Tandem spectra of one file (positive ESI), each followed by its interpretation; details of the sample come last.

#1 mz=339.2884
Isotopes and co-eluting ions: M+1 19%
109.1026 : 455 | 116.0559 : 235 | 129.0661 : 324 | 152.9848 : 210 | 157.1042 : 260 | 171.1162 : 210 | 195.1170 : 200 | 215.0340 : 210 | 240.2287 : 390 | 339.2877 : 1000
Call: Tentative composition C21H39O3+. Some main peaks are unassigned, so the spectrum may be mixed. RT = 13.1 min Energy setting: 15.

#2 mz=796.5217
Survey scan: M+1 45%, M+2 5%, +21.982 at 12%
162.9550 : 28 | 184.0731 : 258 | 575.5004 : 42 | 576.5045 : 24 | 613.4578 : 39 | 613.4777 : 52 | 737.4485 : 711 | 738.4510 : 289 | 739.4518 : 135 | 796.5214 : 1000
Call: Probably PC 34:2, C42H80NO8P, as [M+K]+. Another ion of the same compound would help confirm this. RT = 13.3 min Energy setting: 15.
Peak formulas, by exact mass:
162.9550 = C2H5KO4P+
575.5004 = C37H67O4+
737.4485 = C39H71KO8P+
796.5214 = C42H80KNO8P+ precursor

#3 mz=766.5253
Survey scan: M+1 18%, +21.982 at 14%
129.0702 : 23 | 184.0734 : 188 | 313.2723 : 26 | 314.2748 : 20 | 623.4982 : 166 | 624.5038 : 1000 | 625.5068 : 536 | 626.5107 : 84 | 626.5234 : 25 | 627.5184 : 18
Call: Tentative composition C43H75NO8P+. Likely class: Glycerophospholipids. What was isolated is the M+2 isotope of that ion. RT = 13.3 min Energy setting: 15.

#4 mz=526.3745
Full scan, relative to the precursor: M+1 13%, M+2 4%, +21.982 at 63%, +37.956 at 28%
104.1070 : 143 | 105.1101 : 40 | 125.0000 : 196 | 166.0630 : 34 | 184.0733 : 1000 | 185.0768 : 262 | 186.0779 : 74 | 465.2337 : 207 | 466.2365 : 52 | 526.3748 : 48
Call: Tentative composition C26H55NO7P+. What was isolated is the M+2 isotope of that ion. RT = 13.5 min Energy setting: 15.

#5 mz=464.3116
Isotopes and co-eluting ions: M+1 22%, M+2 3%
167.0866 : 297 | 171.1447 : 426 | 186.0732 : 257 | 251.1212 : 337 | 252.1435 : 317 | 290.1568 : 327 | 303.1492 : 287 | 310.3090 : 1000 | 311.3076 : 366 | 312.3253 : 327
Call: Tentative composition C23H47NO6P+. RT = 13.6 min Energy setting: 15.

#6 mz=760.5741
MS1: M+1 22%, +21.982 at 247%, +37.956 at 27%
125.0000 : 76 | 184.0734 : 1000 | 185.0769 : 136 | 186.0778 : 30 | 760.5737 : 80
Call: Tentatively the lipid PC 34:2 (C42H80NO8P, [M+H]+). What was isolated is the M+2 isotope of that ion. RT = 13.8 min Energy setting: 15.

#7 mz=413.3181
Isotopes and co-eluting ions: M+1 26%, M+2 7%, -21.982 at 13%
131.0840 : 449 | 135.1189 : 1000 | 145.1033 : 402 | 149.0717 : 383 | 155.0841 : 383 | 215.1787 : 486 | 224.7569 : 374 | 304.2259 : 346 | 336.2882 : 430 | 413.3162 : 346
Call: Tentative composition C23H45N2O2S+. A better scan would help confirm this. RT = 14.2 min Energy setting: 15.

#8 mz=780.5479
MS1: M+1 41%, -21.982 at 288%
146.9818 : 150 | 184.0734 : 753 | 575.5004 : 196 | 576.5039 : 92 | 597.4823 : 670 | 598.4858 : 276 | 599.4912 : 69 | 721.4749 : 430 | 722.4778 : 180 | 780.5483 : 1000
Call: Tentative composition C42H80NNaO8P+. Likely class: Glycerophospholipids. RT = 14.3 min Energy setting: 15.
Peak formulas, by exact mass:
146.9818 = C2H5NaO4P+
721.4749 = C39H71NaO8P+
780.5483 = C42H80NNaO8P+ precursor

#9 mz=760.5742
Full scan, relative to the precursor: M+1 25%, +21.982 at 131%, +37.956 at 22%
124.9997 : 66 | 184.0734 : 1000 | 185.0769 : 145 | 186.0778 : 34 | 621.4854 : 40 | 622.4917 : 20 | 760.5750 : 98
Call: Tentatively the lipid PC 34:2 (C42H80NO8P, [M+H]+). What was isolated is the M+2 isotope of that ion. RT = 14.3 min Energy setting: 15.

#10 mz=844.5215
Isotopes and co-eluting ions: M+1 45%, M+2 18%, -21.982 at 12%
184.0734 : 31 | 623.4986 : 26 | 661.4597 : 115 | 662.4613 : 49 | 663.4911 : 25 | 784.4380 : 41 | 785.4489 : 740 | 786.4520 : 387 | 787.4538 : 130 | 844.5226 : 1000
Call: Probably PC 38:6, C46H80NO8P, as [M+K]+. Another ion of the same compound would help confirm this. RT = 14.3 min Energy setting: 15.
Peak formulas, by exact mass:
785.4489 = C43H71KO8P+
844.5226 = C46H80KNO8P+ precursor

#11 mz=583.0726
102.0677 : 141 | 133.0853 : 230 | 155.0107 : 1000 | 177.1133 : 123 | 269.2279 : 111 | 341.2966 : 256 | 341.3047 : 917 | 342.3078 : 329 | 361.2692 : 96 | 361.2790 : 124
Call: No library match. No confident formula. The spectrum may be mixed. RT = 14.4 min Energy setting: 15.

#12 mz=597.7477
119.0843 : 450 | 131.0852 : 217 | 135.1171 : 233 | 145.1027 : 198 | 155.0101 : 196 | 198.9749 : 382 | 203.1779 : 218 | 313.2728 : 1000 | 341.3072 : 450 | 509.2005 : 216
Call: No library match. No confident formula. Low-mass fragments fit 135.1171 C10H15+, 131.0852 C10H11+. The spectrum may be mixed. RT = 14.4 min Energy setting: 15.

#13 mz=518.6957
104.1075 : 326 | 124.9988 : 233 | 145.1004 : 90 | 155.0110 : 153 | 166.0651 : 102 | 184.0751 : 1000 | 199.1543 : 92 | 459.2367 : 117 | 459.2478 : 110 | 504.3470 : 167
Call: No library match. No confident formula. Low-mass fragments fit 145.1004 C11H13+, 104.1075 C5H14NO+. Commonly read as 104.1075 (choline), though other structures fit. The spectrum may be mixed. RT = 14.5 min Energy setting: 15.

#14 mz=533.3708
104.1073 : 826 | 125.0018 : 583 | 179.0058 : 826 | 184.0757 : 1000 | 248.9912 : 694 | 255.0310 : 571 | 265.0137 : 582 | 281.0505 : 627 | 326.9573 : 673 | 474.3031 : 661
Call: Likely siloxane background ion. A better scan would help confirm this. The spectrum may be mixed. RT = 14.5 min Energy setting: 15.

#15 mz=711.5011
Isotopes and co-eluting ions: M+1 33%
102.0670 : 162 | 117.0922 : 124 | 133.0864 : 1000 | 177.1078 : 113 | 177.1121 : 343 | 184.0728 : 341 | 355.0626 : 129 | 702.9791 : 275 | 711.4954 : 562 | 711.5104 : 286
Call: Likely multiply charged ion. Another ion of the same compound would help confirm this. RT = 14.5 min Energy setting: 15.

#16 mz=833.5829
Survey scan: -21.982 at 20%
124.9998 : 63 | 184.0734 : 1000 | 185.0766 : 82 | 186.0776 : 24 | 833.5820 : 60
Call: [M+H]+ of PC 40:7, C48H82NO8P. What was isolated is the M+1 isotope of that ion. RT = 14.7 min Energy setting: 15.

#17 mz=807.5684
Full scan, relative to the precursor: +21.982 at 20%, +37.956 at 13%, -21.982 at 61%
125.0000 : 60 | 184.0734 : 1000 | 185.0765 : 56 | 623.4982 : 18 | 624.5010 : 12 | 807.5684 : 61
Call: Probably PC 38:6, C46H80NO8P, as [M+H]+. What was isolated is the M+1 isotope of that ion. RT = 14.8 min Energy setting: 15.

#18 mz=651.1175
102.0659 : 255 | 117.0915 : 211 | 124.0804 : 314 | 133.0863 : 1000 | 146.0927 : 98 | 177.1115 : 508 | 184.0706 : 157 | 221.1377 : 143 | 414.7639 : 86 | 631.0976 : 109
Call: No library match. No confident formula. Low-mass fragments fit 133.0863 C6H13O3+, 117.0915 C6H13O2+, 102.0659 C3H8N3O+. Commonly read as 133.0863 (polyethylene glycol unit), though other structures fit. The spectrum may be mixed. RT = 15.2 min Energy setting: 15.

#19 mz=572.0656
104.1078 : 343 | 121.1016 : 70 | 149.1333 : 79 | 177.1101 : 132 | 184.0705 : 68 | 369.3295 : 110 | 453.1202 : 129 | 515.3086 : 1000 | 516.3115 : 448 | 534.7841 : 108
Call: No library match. No confident formula. Low-mass fragments fit 149.1333 C11H17+, 121.1016 C9H13+, 104.1078 C5H14NO+. Commonly read as 104.1078 (choline), though other structures fit. The spectrum may be mixed. RT = 15.3 min Energy setting: 15.

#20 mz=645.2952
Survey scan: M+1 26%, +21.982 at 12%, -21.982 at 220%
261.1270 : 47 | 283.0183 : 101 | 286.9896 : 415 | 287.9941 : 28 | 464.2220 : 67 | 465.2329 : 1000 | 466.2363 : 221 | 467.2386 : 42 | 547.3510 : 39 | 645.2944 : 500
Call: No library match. No confident formula. Mass differences fit C6H12O6 to 465.2329. RT = 15.6 min Energy setting: 15.

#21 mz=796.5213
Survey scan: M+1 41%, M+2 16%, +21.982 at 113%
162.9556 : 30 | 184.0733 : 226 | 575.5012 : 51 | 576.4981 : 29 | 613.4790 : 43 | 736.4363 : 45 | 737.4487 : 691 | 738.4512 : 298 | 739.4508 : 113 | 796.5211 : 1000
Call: Probably PC 34:2, C42H80NO8P, as [M+K]+. Another ion of the same compound would help confirm this. RT = 15.6 min Energy setting: 15.
Peak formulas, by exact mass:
162.9556 = C2H5KO4P+
575.5012 = C37H67O4+
576.4981 = C36H66NO4+
737.4487 = C39H71KO8P+
796.5211 = C42H80KNO8P+ precursor

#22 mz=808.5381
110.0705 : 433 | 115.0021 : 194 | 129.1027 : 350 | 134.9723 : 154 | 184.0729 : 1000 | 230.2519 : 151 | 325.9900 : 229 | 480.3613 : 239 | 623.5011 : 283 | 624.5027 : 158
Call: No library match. No confident formula. Low-mass fragments fit 129.1027 C6H13N2O+, 115.0021 C4H3O4+, 110.0705 C5H8N3+. Commonly read as 110.0705 (histidine immonium), though other structures fit. The spectrum may be mixed. RT = 15.9 min Energy setting: 15.

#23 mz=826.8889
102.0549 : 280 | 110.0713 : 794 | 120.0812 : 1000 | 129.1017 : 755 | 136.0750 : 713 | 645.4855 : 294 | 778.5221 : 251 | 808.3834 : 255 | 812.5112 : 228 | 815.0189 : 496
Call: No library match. No confident formula. Low-mass fragments fit 120.0812 C8H10N+, 102.0549 C4H8NO2+. Commonly read as 120.0812 (phenylalanine immonium), though other structures fit. The spectrum may be mixed. RT = 15.9 min Energy setting: 15.

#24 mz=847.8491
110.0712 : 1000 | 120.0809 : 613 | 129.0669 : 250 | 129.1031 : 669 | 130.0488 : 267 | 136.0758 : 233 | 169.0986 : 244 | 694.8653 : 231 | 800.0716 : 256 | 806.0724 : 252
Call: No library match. No confident formula. Low-mass fragments fit 129.1031 C6H13N2O+, 120.0809 C8H10N+, 110.0712 C5H8N3+. Commonly read as 120.0809 (phenylalanine immonium), 110.0712 (histidine immonium), though other structures fit. The spectrum may be mixed. RT = 15.9 min Energy setting: 15.

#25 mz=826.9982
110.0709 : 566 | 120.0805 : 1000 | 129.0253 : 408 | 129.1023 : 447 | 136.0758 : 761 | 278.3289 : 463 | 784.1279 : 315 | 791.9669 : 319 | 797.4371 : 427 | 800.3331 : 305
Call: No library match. No confident formula. Mass differences fit H2O + NH3 to 791.9669. Low-mass fragments fit 120.0805 C8H10N+, 110.0709 C5H8N3+. Commonly read as 120.0805 (phenylalanine immonium), 110.0709 (histidine immonium), though other structures fit. The spectrum may be mixed. RT = 16.0 min Energy setting: 15.

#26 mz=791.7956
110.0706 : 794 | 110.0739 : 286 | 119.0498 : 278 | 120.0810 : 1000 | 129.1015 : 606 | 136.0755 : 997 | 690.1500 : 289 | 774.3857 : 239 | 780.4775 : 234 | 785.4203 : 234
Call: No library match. No confident formula. Low-mass fragments fit 120.0810 C8H10N+, 110.0706 C5H8N3+. Commonly read as 120.0810 (phenylalanine immonium), 110.0706 (histidine immonium), though other structures fit. The spectrum may be mixed. RT = 16.0 min Energy setting: 15.

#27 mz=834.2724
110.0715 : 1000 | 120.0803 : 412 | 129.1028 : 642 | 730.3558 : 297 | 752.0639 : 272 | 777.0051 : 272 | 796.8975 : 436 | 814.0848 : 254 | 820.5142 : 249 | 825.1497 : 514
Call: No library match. No confident formula. Low-mass fragments fit 129.1028 C6H13N2O+, 120.0803 C8H10N+. Commonly read as 120.0803 (phenylalanine immonium), though other structures fit. The spectrum may be mixed. RT = 16.0 min Energy setting: 15.

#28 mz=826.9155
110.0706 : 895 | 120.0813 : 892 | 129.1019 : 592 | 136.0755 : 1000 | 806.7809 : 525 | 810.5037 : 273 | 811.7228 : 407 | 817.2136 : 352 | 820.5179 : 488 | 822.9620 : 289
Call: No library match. No confident formula. Low-mass fragments fit 120.0813 C8H10N+, 110.0706 C5H8N3+. Commonly read as 120.0813 (phenylalanine immonium), 110.0706 (histidine immonium), though other structures fit. The spectrum may be mixed. RT = 16.0 min Energy setting: 15.

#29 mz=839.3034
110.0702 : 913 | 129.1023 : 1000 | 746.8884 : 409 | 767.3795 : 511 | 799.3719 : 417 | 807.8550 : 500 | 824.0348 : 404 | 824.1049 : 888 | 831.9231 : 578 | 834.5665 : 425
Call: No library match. No confident formula. The spectrum may be mixed. RT = 16.1 min Energy setting: 15.

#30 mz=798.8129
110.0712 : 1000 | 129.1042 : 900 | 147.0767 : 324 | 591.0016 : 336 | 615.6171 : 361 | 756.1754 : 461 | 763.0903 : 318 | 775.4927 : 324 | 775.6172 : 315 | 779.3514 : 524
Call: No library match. No confident formula. Low-mass fragments fit 110.0712 C5H8N3+. Commonly read as 110.0712 (histidine immonium), though other structures fit. The spectrum may be mixed. RT = 16.1 min Energy setting: 15.

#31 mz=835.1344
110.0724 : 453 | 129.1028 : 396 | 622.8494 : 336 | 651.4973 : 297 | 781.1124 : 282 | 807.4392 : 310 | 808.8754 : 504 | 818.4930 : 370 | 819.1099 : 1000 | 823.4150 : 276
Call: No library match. No confident formula. Low-mass fragments fit 129.1028 C6H13N2O+. The spectrum may be mixed. RT = 16.1 min Energy setting: 15.

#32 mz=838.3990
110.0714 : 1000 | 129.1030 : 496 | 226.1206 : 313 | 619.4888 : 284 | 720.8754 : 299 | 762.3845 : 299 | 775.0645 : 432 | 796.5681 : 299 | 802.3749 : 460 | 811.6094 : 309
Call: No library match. No confident formula. Low-mass fragments fit 129.1030 C6H13N2O+. The spectrum may be mixed. RT = 16.2 min Energy setting: 15.

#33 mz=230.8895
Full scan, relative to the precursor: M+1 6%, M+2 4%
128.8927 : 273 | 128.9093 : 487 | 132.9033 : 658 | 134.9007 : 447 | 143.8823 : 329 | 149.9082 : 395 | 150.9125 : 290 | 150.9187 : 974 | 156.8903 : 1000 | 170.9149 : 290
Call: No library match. No confident formula. Mass differences fit C2H2O3 to 156.8903. RT = 16.3 min Energy setting: 15.

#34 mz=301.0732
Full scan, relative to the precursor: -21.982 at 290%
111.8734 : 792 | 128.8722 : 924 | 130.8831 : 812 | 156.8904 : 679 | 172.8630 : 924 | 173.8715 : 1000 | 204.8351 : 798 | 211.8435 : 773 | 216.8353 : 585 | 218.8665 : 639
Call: Tentative composition C18H15NaOP+. Another ion of the same compound would help confirm this. Some main peaks are unassigned, so the spectrum may be mixed. RT = 16.6 min Energy setting: 15.

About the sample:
Mass spectrometer: Waters SYNAPT G2-S
